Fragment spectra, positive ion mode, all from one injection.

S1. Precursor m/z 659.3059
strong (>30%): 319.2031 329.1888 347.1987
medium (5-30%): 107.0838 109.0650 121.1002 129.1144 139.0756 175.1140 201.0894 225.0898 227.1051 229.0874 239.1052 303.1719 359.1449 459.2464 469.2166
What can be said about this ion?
Likely formula C35H46O12 ([M+H]+, ion C35H47O12+). This scan alone may not settle the call. Eluted at 8.2 min.
Possible structures for C35H46O12 [M+H]+ (probability): CC(=O)OC1C(=O)C2=C(C(=O)CC3C2(C)CCC(OC(=O)CC(=O)O)C3(C)C)C2(C)C(=O)CC(C(C)CC(=O)CC(C)C(=O)O)C12C: 28%; something else: 72%
Peak assignments: 347.1987 C24H27O2+; 329.1888 C24H25O+; 319.2031 C23H27O+; 303.1719 C22H23O+; 239.1052 C16H15O2+; 227.1051 C15H15O2+; 225.0898 C15H13O2+; 201.0894 C13H13O2+; 139.0756 C8H11O2+; 109.0650 C7H9O+

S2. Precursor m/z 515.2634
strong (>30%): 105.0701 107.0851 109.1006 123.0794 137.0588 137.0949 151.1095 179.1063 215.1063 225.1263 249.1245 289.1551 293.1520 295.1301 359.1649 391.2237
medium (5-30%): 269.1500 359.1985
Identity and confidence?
Tentative composition C29H39O8+. Eluted at 8.2 min.
Peak assignments: 391.2237 C26H31O3+; 293.1520 C20H21O2+; 225.1263 C16H17O+; 215.1063 C14H15O2+; 179.1063 C11H15O2+; 137.0949 C9H13O+; 137.0588 C8H9O2+; 123.0794 C8H11O+; 109.1006 C8H13+; 107.0851 C8H11+; 105.0701 C8H9+

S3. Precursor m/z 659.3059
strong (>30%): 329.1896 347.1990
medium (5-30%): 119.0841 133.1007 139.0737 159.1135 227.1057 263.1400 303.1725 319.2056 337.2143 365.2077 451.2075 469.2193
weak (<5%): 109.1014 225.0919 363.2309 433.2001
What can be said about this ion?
Likely formula C35H46O12 ([M+H]+, ion C35H47O12+). Eluted at 8.1 min.
Possible structures for C35H46O12 [M+H]+ (probability): CC(=O)OC1C(=O)C2=C(C(=O)CC3C2(C)CCC(OC(=O)CC(=O)O)C3(C)C)C2(C)C(=O)CC(C(C)CC(=O)CC(C)C(=O)O)C12C: 34%; something else: 66%
Peak assignments: 469.2193 C27H33O7+; 433.2001 C27H29O5+; 363.2309 C25H31O2+; 347.1990 C24H27O2+; 337.2143 C23H29O2+; 329.1896 C24H25O+; 303.1725 C22H23O+; 227.1057 C15H15O2+; 139.0737 C8H11O2+; 119.0841 C9H11+; 109.1014 C8H13+

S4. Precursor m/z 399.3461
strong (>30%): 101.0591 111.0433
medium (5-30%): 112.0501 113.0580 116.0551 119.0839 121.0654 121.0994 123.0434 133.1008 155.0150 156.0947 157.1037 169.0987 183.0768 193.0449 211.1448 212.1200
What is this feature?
Likely formula C24H46O4 ([M+H]+, ion C24H47O4+). Likely class: Fatty Acyls. Eluted at 8.3 min.
Possible structures for C24H46O4 [M+H]+ (probability): bis(7-methyloctyl) hexanedioate, CC(C)CCCCCCOC(=O)CCCCC(=O)OCCCCCCC(C)C: 13%; 6-octadecoxy-6-oxohexanoic acid, CCCCCCCCCCCCCCCCCCOC(=O)CCCCC(=O)O: 6%; dinonyl hexanedioate, CCCCCCCCCOC(=O)CCCCC(=O)OCCCCCCCCC: 5%; 6-O-decyl 1-O-octyl hexanedioate, CCCCCCCCCCOC(=O)CCCCC(=O)OCCCCCCCC: 4%; 6-(16-methylheptadecoxy)-6-oxohexanoic acid, CC(C)CCCCCCCCCCCCCCCOC(=O)CCCCC(=O)O: 3%; something else: 69%
Peak assignments: 123.0434 C7H7O2+; 111.0433 C6H7O2+; 101.0591 C5H9O2+

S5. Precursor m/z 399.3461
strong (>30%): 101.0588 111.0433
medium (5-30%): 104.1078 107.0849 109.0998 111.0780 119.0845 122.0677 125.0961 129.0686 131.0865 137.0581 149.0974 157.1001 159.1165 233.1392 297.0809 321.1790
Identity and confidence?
Likely formula C24H46O4 ([M+H]+, ion C24H47O4+). Likely class: Fatty Acyls. Eluted at 8.3 min.
Peak assignments: 159.1165 C12H15+; 157.1001 C12H13+; 137.0581 C8H9O2+; 129.0686 C10H9+; 125.0961 C8H13O+; 119.0845 C9H11+; 111.0433 C6H7O2+; 109.0998 C8H13+; 107.0849 C8H11+; 101.0588 C5H9O2+

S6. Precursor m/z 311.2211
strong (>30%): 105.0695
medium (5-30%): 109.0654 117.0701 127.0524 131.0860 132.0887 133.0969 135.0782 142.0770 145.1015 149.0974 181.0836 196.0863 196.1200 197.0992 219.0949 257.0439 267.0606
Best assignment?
Tentative composition C18H31O4+. Eluted at 8.1 min.

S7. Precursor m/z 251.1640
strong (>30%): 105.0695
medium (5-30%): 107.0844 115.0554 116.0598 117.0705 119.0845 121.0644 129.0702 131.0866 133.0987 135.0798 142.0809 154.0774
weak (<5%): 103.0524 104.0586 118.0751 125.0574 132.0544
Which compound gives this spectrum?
Tentative composition C15H23O3+. Another ion of the same compound would help confirm this. Eluted at 8.3 min.
Peak assignments: 135.0798 C9H11O+; 129.0702 C10H9+; 121.0644 C8H9O+; 119.0845 C9H11+; 107.0844 C8H11+; 105.0695 C8H9+

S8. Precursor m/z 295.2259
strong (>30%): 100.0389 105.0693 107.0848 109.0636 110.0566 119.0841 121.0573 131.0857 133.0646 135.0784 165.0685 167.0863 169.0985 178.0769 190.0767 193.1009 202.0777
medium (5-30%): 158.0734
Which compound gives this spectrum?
Ion formula C18H31O3+; adduct and structure open. Some main peaks are unassigned, so the spectrum may be mixed. Eluted at 8.1 min.

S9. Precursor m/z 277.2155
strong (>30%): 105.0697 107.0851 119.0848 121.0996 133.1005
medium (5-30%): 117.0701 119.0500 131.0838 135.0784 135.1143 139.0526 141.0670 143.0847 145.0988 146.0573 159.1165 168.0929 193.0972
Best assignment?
Ion formula C18H29O2+; adduct and structure open. This scan alone may not settle the call. Eluted at 8.3 min.
Peak assignments: 159.1165 C12H15+; 143.0847 C11H11+; 119.0848 C9H11+; 117.0701 C9H9+; 107.0851 C8H11+; 105.0697 C8H9+

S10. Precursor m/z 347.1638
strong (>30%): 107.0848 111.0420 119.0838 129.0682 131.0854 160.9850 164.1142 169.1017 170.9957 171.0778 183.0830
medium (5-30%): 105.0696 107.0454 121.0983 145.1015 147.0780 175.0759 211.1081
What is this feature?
By mass alone: 131.0854 C10H11+, 107.0848 C8H11+, 105.0696 C8H9+. Eluted at 8.2 min.

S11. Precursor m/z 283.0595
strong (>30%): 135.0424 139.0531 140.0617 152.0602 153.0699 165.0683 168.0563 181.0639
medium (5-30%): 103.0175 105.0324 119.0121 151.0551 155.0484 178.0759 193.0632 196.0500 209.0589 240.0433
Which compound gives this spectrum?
Likely formula C16H10O5 ([M+H]+, ion C16H11O5+). Likely class: Anthracenes. Eluted at 8.2 min.
Peak assignments: 209.0589 C14H9O2+ (C2H2O3 lost); 196.0500 C13H8O2+•; 193.0632 C14H9O+ (C2H2O4 lost); 181.0639 C13H9O+; 178.0759 C14H10+•; 168.0563 C12H8O+•; 165.0683 C13H9+; 155.0484 C11H7O+; 153.0699 C12H9+; 140.0617 C11H8+•; 139.0531 C11H7+; 105.0324 C7H5O+

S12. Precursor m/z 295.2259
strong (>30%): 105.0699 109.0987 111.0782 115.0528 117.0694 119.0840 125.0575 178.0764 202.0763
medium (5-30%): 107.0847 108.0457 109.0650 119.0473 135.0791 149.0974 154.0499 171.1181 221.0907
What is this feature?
Ion formula C18H31O3+; adduct and structure open. Some main peaks are unassigned, so the spectrum may be mixed. Eluted at 8.2 min.

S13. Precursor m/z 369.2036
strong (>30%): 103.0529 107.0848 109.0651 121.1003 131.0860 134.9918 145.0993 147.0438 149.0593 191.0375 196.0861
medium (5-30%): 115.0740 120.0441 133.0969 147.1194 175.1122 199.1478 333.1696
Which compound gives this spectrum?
By mass alone: 107.0848 C8H11+. Eluted at 8.2 min.

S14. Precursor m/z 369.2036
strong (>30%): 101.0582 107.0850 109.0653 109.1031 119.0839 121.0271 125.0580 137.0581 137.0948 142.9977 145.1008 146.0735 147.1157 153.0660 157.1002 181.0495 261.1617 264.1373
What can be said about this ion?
By mass alone: 157.1002 C12H13+, 147.1157 C11H15+, 145.1008 C11H13+, 107.0850 C8H11+. Eluted at 8.2 min.

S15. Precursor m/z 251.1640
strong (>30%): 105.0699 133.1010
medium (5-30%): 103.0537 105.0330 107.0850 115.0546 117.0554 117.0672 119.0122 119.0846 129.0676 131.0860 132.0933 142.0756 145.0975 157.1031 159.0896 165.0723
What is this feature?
Likely formula C15H22O3 ([M+H]+, ion C15H23O3+). Eluted at 8.3 min.
Peak assignments: 119.0846 C9H11+; 115.0546 C9H7+; 107.0850 C8H11+; 105.0699 C8H9+; 105.0330 C7H5O+; 103.0537 C8H7+

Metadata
Source: Oldenlandia diffusa
MS platform: 6545 Q-TOF LC/MS
Preparation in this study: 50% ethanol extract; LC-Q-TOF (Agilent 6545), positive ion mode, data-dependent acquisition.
Extract: 50% ethanol
Material: herbal medicine (traditional Chinese medicine) extract
Project: TCM BHSSC 50% EtOH extract Positive ion data
MassIVE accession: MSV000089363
